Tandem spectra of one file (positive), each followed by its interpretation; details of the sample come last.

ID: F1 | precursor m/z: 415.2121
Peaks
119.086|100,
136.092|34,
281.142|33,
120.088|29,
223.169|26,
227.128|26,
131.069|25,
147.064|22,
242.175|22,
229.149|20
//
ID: Tentative composition C24H31O6+. This scan alone may not settle the call. Eluted at 5.2 min.

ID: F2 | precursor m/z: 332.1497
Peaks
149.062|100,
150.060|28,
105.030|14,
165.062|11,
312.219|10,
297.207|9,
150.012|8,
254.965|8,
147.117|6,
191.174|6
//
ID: Tentative composition C18H22NO5+. This scan alone may not settle the call. Much of the strong signal is not assigned to this ion. Eluted at 5.3 min.

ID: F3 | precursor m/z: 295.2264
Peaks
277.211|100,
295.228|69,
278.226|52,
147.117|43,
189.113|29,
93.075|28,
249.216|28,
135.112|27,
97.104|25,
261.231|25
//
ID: Tentative composition C18H31O3+. Much of the strong signal is not assigned to this ion. Eluted at 5.3 min.

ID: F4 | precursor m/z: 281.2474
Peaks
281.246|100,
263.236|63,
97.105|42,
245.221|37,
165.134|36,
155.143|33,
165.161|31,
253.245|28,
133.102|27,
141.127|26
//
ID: Tentative composition C18H33O2+. Much of the strong signal is not assigned to this ion. Eluted at 5.5 min.

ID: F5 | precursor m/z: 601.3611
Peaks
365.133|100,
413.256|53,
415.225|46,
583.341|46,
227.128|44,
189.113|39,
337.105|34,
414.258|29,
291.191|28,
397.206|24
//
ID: Unknown. Eluted at 5.6 min.

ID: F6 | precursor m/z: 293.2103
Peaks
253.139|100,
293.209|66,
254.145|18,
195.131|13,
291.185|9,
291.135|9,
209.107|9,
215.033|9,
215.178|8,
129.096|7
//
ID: Tentative composition C18H29O3+. This scan alone may not settle the call. Much of the strong signal is not assigned to this ion. Eluted at 5.6 min.

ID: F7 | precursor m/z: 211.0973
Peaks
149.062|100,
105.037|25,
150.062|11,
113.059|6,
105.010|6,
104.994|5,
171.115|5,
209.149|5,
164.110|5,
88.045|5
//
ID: The ion is C11H15O4+. This scan alone may not settle the call. Much of the strong signal is not assigned to this ion. Eluted at 5.7 min.

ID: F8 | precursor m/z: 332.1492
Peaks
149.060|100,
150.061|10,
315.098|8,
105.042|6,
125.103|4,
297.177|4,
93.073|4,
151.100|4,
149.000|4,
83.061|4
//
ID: [M+NH4]+ of C18H18O5, probably Diethylene glycol dibenzoate, O=C(OCCOCCOC(=O)c1ccccc1)c1ccccc1. (p = 0.72). Eluted at 5.8 min.
Peak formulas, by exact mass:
- 149.060 C9H9O2+ (piece *CCOC(=O)c1ccccc1)
Candidates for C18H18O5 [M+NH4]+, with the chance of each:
- Diethylene glycol dibenzoate, O=C(OCCOCCOC(=O)c1ccccc1)c1ccccc1 0.72
- not listed 0.28

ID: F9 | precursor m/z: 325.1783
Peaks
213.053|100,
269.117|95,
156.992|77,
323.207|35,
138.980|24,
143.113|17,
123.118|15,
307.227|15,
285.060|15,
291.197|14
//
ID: Tentative composition C14H30O6P+. This scan alone may not settle the call. Eluted at 5.9 min.

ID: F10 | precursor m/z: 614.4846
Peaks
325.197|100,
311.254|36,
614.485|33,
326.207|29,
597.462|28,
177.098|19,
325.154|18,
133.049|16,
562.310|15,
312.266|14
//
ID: Tentative composition C31H68NO10+. This scan alone may not settle the call. Eluted at 6.8 min.

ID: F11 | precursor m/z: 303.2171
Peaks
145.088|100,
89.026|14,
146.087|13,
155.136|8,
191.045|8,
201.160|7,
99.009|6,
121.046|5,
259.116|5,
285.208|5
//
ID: [M+H]+ of C16H30O5; best candidate, uncertain: dibutyl 2-butoxybutanedioate, CCCCOC(=O)CC(OCCCC)C(=O)OCCCC. This scan alone may not settle the call. (p = 0.66). Eluted at 6.8 min.
Peak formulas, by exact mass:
- 99.009 C4H3O3+
- 145.088 C7H13O3+
- 285.208 C16H29O4+ loss of H2O
Candidates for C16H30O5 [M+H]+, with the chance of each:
- dibutyl 2-butoxybutanedioate, CCCCOC(=O)CC(OCCCC)C(=O)OCCCC 0.66
- bis(2-methylpropyl) 2-(2-methylpropoxy)butanedioate, CC(C)COC(=O)CC(OCC(C)C)C(=O)OCC(C)C 0.03
- not listed 0.31

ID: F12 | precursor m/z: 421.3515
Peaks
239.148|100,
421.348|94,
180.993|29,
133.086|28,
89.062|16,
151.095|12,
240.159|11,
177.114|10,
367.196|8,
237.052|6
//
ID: Tentative composition C23H49O6+. (p = 0.64). Eluted at 6.9 min.
Peak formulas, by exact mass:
- 151.095 C6H15O4+
- 239.148 C10H23O6+
- 421.348 C23H49O6+ precursor

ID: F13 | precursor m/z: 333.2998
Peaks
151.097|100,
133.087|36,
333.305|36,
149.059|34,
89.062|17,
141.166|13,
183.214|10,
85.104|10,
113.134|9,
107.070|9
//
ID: C19H41O4+; most likely C19H40O4 as [M+H]+. No structure assigned. This scan alone may not settle the call. (p = 0.78). Eluted at 6.9 min.
Peak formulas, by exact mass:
- 107.070 C4H11O3+
- 113.134 C8H17+
- 151.097 C6H15O4+
Candidates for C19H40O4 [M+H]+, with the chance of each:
- 2-[2-(2-tridecoxyethoxy)ethoxy]ethanol, CCCCCCCCCCCCCOCCOCCOCCO 0.31
- 2-[2-[2-(2-pentyloctoxy)ethoxy]ethoxy]ethanol, CCCCCCC(CCCCC)COCCOCCOCCO 0.03
- 2-[2-(2-tridecan-6-yloxyethoxy)ethoxy]ethanol, CCCCCCCC(CCCCC)OCCOCCOCCO 0.03
- not listed 0.63

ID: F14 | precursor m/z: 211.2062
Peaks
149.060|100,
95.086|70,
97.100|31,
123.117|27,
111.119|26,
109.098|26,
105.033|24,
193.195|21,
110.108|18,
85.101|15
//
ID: C14H27O+; most likely C14H28O2 as [M+H-H2O]+. No structure assigned. This scan alone may not settle the call. (p = 0.75). Eluted at 6.9 min.
Peak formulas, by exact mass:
- 85.101 C6H13+
- 95.086 C7H11+
- 97.100 C7H13+
- 123.117 C9H15+ loss of C5H12O
- 193.195 C14H25+ loss of H2O
Candidates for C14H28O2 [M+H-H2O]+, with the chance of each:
- Myristic acid, CCCCCCCCCCCCCC(=O)O 0.22
- Dodecyl acetate, CCCCCCCCCCCCOC(C)=O 0.03
- not listed 0.75

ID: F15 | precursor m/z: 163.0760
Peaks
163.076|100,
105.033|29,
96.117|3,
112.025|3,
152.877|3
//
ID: C10H11O2+; most likely C10H10O2 as [M+H]+. No structure assigned. (p = 0.78). Eluted at 7.0 min.
Peak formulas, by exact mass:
- 105.033 C7H5O+ loss of C3H6O
- 163.076 C10H11O2+ precursor
Candidates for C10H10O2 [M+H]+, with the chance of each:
- 1-(7-methoxycyclohepta-1,3,4,6-tetraen-1-yl)ethanone, COC1=CC=C=CC=C1C(C)=O 0.27
- Allyl benzoate, C=CCOC(=O)c1ccccc1 0.08
- Benzoylacetone, CC(=O)CC(=O)c1ccccc1 0.07
- not listed 0.58

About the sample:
Organism or sample type: Homo sapiens
MS platform: maXis
Extract: 80% methanol
Clinical group: deceased
Material: skin swab
Method: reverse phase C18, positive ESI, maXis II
Treatment: decomposition of donor body outdoors
Project: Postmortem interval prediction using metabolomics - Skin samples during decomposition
